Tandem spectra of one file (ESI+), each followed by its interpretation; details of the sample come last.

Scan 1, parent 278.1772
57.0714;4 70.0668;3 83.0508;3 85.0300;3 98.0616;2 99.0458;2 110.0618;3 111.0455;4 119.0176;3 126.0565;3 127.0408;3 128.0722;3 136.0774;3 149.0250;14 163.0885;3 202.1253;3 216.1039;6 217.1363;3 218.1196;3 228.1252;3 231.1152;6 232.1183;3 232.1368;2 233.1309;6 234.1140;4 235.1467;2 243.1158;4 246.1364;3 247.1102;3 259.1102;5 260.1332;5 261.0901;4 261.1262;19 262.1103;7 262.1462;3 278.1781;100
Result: Ion formula probably C16H24NO3+. Retention time: 2.8 min.

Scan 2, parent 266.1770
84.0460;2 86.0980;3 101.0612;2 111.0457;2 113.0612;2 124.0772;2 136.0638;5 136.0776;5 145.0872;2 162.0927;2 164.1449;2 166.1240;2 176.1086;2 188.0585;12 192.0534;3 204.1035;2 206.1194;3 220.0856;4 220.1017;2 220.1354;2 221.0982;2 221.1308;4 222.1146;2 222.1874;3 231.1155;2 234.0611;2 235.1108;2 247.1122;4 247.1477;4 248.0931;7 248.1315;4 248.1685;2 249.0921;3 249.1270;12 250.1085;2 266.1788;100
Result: Ion C15H24NO3+, likely [M+H]+ of C15H23NO3; structure open. Retention time: 2.8 min.

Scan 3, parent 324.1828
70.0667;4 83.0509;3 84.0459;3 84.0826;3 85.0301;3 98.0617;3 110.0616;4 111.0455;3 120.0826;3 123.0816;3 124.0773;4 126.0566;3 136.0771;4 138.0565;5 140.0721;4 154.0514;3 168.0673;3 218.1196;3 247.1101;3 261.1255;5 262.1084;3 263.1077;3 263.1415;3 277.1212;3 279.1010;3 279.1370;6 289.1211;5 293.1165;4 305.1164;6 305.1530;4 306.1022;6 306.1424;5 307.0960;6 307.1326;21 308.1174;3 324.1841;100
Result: Ion formula probably C17H26NO5+. Retention time: 2.8 min.

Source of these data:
Listed for the study as a whole: Synechococcus, environmental samples
Instrument: Q Exactive
Material: marine DOM
Method: Pos mode, MS2
Project: Dissolved organic matter and algal extract Interlab Study 2021
Tags: Marine water, Phytoplankton
